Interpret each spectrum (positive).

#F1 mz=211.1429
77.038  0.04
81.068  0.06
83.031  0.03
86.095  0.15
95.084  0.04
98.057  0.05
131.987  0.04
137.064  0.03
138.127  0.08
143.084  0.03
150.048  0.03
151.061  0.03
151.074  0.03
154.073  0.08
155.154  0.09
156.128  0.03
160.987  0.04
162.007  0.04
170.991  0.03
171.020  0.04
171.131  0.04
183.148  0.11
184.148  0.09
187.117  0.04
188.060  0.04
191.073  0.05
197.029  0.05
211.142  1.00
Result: The ion is C11H19N2O2+. This scan alone may not settle the call. Observed at 4.8 min.

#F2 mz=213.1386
84.957  0.05
87.098  0.03
95.084  0.03 [C7H11+]
107.056  0.03
120.981  0.03
121.076  0.15 [C7H9N2+ (C7H8 lost)]
121.102  0.04 [C9H13+ (C5H4N2 lost)]
122.082  0.59
124.091  0.03
125.094  0.05
127.074  0.04
135.089  0.04 [C8H11N2+ (C6H6 lost)]
139.010  0.03
139.048  0.03
139.980  0.03
149.007  0.05
155.069  0.03
155.150  0.03
164.041  0.04
165.058  0.03
167.020  0.07
170.096  0.06 [C12H12N+ (C2H5N lost)]
171.113  0.03
176.049  0.04
186.106  0.03
187.070  0.03
191.197  0.03
213.138  1.00 [C14H17N2+ precursor]
Result: Likely formula C14H16N2 ([M+H]+, ion C14H17N2+). Estimated probability 0.87. Observed at 3.6 min.

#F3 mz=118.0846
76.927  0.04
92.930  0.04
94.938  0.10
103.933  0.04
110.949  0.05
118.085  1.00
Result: Likely inorganic or metal-containing ion. This scan alone may not settle the call. Estimated probability 0.66. Observed at 5.4 min.

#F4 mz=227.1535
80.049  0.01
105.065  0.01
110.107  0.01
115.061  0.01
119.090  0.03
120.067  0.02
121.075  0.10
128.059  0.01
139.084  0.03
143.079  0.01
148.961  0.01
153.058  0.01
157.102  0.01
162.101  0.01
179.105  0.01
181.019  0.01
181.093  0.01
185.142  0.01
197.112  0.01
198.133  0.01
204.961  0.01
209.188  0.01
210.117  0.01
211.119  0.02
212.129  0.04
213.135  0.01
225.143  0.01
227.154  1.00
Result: Tentative composition C15H19N2+. Observed at 3.9 min.

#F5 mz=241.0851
93.066  0.03
97.029  0.02
125.053  0.02
127.050  0.02
129.096  0.02
137.092  0.02
151.053  0.01
152.063  0.11
153.069  0.15 [C12H9+ (C3H4O3 lost)]
154.070  0.03
154.942  0.02
155.000  0.02
163.111  0.02
165.088  0.02
165.131  0.02
169.063  0.02
172.073  0.02
181.062  0.02
195.072  0.03
197.015  0.02
201.001  0.03
203.098  0.03
205.156  0.02
209.058  1.00 [C14H9O2+ (CH4O lost)]
210.062  0.14
210.896  0.02
218.005  0.02
223.153  0.02
Result: Likely formula C15H12O3 ([M+H]+, ion C15H13O3+). This scan alone may not settle the call. Estimated probability 0.85. Observed at 3.7 min.
Ranked candidates for C15H12O3 [M+H]+: 0.31 Methyl 2-benzoylbenzoate, COC(=O)c1ccccc1C(=O)c1ccccc1 | 0.07 methyl 2H-benzo[f]isochromene-7-carboxylate, COC(=O)c1cccc2c3c(ccc12)=COCC=3 | 0.62 not listed

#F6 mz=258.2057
86.094  0.80
87.078  0.15
87.101  0.03
107.050  0.04
109.061  0.03
109.098  0.03
127.110  0.17 [C8H15O+]
132.101  1.00 [C6H14NO2+]
132.147  0.02
133.106  0.06
135.117  0.03
136.071  0.02
145.084  0.02
155.068  0.12
181.121  0.16 [C11H17O2+ (C3H11NO lost)]
182.124  0.02
200.106  0.02
202.070  0.02
207.053  0.02
211.111  0.02
212.164  0.03
212.204  0.10
213.108  0.02
227.104  0.03
236.113  0.03
240.193  0.02
244.092  0.02
258.204  0.05 [C14H28NO3+ precursor]
Result: Likely formula C14H27NO3 ([M+H]+, ion C14H28NO3+). Class: Carboxylic acids and derivatives. This scan alone may not settle the call. Estimated probability 0.89. Observed at 3.8 min.

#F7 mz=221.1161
81.069  0.02
107.084  0.02
120.059  0.02
121.062  0.06
121.097  0.02
122.105  0.02
128.060  0.07
131.083  0.03
133.102  0.05 [C10H13+ (C3H4O3 lost)]
145.062  0.05
146.071  0.04
159.062  0.02
159.077  0.02
161.096  1.00 [C11H13O+ (C2H4O2 lost)]
162.101  0.09
173.081  0.03
175.113  0.08
176.070  0.02
176.113  0.03
179.106  0.03
185.085  0.02
186.132  0.02
187.095  0.03
194.088  0.15
197.090  0.02
203.100  0.03
210.053  0.02
215.931  0.02
Result: Tentative composition C13H17O3+. Estimated probability 0.73. Observed at 5.0 min.

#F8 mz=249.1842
137.058  0.05 [C8H9O2+]
193.122  0.32 [C12H17O2+ (C4H8 lost)]
194.125  0.03
249.185  1.00 [C16H25O2+ precursor]
Result: Likely 3',5'-Bis(tert-butyl)-4'-hydroxyacetophenone, CC(=O)c1cc(C(C)(C)C)c(O)c(C(C)(C)C)c1 (C16H24O2, [M+H]+). Estimated probability 0.86. Observed at 4.8 min.
Ranked candidates for C16H24O2 [M+H]+: 0.86 3',5'-Bis(tert-butyl)-4'-hydroxyacetophenone, CC(=O)c1cc(C(C)(C)C)c(O)c(C(C)(C)C)c1 | 0.04 1-(3,5-dibutyl-4-hydroxyphenyl)ethanone, CCCCc1cc(C(C)=O)cc(CCCC)c1O | 0.10 not listed

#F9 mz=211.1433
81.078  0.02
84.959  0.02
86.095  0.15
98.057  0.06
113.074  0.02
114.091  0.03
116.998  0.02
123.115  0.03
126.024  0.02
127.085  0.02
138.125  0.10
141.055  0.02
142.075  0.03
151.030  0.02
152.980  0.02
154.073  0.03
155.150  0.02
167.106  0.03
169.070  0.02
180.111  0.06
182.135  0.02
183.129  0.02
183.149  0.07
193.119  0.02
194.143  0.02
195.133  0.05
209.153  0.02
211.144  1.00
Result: Tentatively Cyclo(proline-leucine), CC(C)CC1NC(=O)C2CCCN2C1=O or a related isomer (C11H18N2O2, [M+H]+). Observed at 3.7 min.

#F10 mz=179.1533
88.956  0.03
104.026  0.04
105.071  0.03
107.029  0.02
119.045  0.02
121.077  0.03 [C7H9N2+ (C4H10 lost)]
122.062  0.03
122.081  0.15
123.090  0.31 [C7H11N2+ (C4H8 lost)]
124.094  0.03
130.007  0.02
135.044  0.02
135.092  0.03 [C8H11N2+ (C3H8 lost)]
137.108  0.04 [C8H13N2+ (C3H6 lost)]
138.089  0.02
146.022  0.02
150.001  0.02
150.026  0.06
153.134  0.02
157.062  0.02
158.930  0.02
164.133  0.02
165.067  0.03
166.072  0.02
168.071  0.02
172.897  0.02
177.191  0.02
179.152  1.00 [C11H19N2+ precursor]
Result: Likely formula C11H18N2 ([M+H]+, ion C11H19N2+). Estimated probability 0.82. Observed at 3.7 min.
Ranked candidates for C11H18N2 [M+H]+: 0.38 Cc1cnc(C)c(CCC(C)C)n1 | 0.11 3,5-dimethyl-2-(3-methylbutyl)pyrazine, Cc1cnc(CCC(C)C)c(C)n1 | 0.07 2,3-dimethyl-5-(2-methylbutyl)pyrazine, CCC(C)Cc1cnc(C)c(C)n1 | 0.06 2,5-Dimethyl-3-(2-methylbutyl)pyrazine, CCC(C)Cc1nc(C)cnc1C | 0.38 not listed

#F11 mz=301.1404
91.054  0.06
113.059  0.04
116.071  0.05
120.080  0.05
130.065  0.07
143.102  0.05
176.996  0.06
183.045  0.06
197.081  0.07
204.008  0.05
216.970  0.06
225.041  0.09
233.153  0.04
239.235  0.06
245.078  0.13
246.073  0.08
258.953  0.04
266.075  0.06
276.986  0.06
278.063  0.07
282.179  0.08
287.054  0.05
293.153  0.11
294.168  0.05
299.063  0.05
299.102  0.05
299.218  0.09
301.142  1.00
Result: Losses from the precursor: C4H8 to 245.078. Low-mass fragments fit 116.071 C5H10NO2+. Observed at 5.2 min.

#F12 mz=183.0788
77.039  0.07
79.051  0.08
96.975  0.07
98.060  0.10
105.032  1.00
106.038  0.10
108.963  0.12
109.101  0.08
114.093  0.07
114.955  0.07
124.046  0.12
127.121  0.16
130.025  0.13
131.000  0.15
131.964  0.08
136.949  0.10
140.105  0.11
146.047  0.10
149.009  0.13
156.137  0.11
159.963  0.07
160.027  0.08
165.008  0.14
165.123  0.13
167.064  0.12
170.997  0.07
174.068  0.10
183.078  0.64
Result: The ion is C13H11O+. This scan alone may not settle the call. Observed at 3.9 min.

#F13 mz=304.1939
86.096  0.04 [C5H12N+]
87.023  0.04
91.051  0.05
96.965  0.05
102.968  0.04
104.051  0.41 [C4H10NS+]
133.033  0.10 [C5H9O2S+]
134.018  0.04
137.131  0.04 [C10H17+]
150.057  1.00 [C5H12NO2S+]
152.059  0.04
155.142  0.12 [C10H19O+]
181.093  0.04
181.132  0.04
197.129  0.04
206.925  0.06
225.097  0.06
226.991  0.08
233.229  0.04
238.111  0.04
255.075  0.04
256.188  0.17 [C14H26NO3+ (CH4S lost)]
258.183  0.08
260.040  0.05
265.128  0.06
285.211  0.04
299.063  0.05
302.301  0.04
Result: Likely 2-(decanoylamino)-4-methylsulfanylbutanoic acid, CCCCCCCCCC(=O)NC(CCSC)C(=O)O or a close isomer (C15H29NO3S, [M+H]+). Class: Carboxylic acids and derivatives. Estimated probability 0.75. Observed at 4.2 min.
Ranked candidates for C15H29NO3S [M+H]+: 0.43 2-(decanoylamino)-4-methylsulfanylbutanoic acid, CCCCCCCCCC(=O)NC(CCSC)C(=O)O | 0.57 not listed

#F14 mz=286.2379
81.067  0.04
85.100  0.12 [C6H13+]
86.095  0.61 [C5H12N+]
87.099  0.05
90.975  0.03
95.084  0.06 [C7H11+]
110.073  0.10
116.068  0.07 [C5H10NO2+]
132.102  1.00 [C6H14NO2+]
133.104  0.06
137.134  0.03
154.069  0.04
155.140  0.07
213.009  0.03
213.097  0.03
219.947  0.03
230.920  0.04
239.087  0.03
240.234  0.06
242.121  0.05
244.120  0.04
246.081  0.03
254.011  0.03
258.058  0.04
260.947  0.03
263.110  0.03
279.037  0.03
282.163  0.04
Result: Tentatively Leu-C10:0, CCCCCCCCCC(=O)NC(CC(C)C)C(=O)O or a related isomer (C16H31NO3, [M+H]+). Estimated probability 0.58. Observed at 4.5 min.
Ranked candidates for C16H31NO3 [M+H]+: 0.43 Leu-C10:0, CCCCCCCCCC(=O)NC(CC(C)C)C(=O)O | 0.13 2-(decanoylamino)hexanoic acid, CCCCCCCCCC(=O)NC(CCCC)C(=O)O | 0.44 not listed

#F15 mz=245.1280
82.063  0.09 [C5H8N+]
86.096  0.07 [C5H12N+]
95.084  0.07 [C7H11+]
98.060  0.19 [C5H8NO+]
120.079  0.15 [C8H10N+]
126.103  0.09
153.065  0.08 [C7H9N2O2+ (C7H8 lost)]
153.990  0.11
154.074  0.31
160.987  0.06
175.021  0.04
186.050  0.10
194.055  0.11
213.948  0.11
214.996  0.05
217.134  0.12 [C13H17N2O+ (CO lost)]
222.122  0.10
223.068  0.07
226.965  0.08
228.210  0.12
236.089  0.14
245.129  1.00 [C14H17N2O2+ precursor]
Result: Tentative composition C14H17N2O2+. Estimated probability 0.76. Observed at 4.1 min.
Ranked candidates for C14H16N2O2 [M+H]+: 0.39 cyclo(L-Phe-D-Pro), O=C1NC(Cc2ccccc2)C(=O)N2CCCC12 | 0.61 not listed

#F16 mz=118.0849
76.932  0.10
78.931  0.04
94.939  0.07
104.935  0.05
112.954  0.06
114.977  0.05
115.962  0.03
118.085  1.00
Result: Likely inorganic or metal-containing ion. This scan alone may not settle the call. Estimated probability 0.70. Observed at 5.9 min.

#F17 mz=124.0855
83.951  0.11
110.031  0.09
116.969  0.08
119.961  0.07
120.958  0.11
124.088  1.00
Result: Tentative composition C6H10N3+. This scan alone may not settle the call. Observed at 5.4 min.

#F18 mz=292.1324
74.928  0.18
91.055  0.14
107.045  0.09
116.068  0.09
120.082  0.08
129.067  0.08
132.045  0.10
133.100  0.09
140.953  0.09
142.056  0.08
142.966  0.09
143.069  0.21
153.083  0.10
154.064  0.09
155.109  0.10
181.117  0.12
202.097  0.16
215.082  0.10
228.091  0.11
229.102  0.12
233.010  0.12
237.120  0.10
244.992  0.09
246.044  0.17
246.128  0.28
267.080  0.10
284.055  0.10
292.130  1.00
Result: Tentative composition C19H18NO2+. This scan alone may not settle the call. Observed at 4.2 min.

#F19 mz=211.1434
86.095  0.31 [C5H12N+]
97.089  0.02
98.059  0.06 [C5H8NO+]
108.038  0.03
114.091  0.04 [C6H12NO+ (C5H7NO lost)]
131.994  0.02
137.067  0.03
138.123  0.05
143.991  0.03
148.958  0.02
153.078  0.03
155.151  0.03
165.122  0.03
168.138  0.04 [C10H18NO+ (HNCO lost)]
170.914  0.02
171.118  0.02
178.903  0.02
183.144  0.04
184.151  0.03
185.161  0.02
187.117  0.05
189.088  0.02
194.101  0.02
195.128  0.02
196.133  0.03
211.141  1.00 [C11H19N2O2+ precursor]
Result: Likely formula C11H18N2O2 ([M+H]+, ion C11H19N2O2+). Estimated probability 0.72. Observed at 5.8 min.
Ranked candidates for C11H18N2O2 [M+H]+: 0.07 Cyclo(proline-leucine), CC(C)CC1NC(=O)C2CCCN2C1=O | 0.03 CCCCC1NC(=O)C2CCCN2C1=O | 0.90 not listed

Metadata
Organism listed for the study: Escherichia coli
Mass spectrometer: maXis 4G
Sample: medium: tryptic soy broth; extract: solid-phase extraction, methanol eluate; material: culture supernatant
Study: AMG Bloom Attack
MassIVE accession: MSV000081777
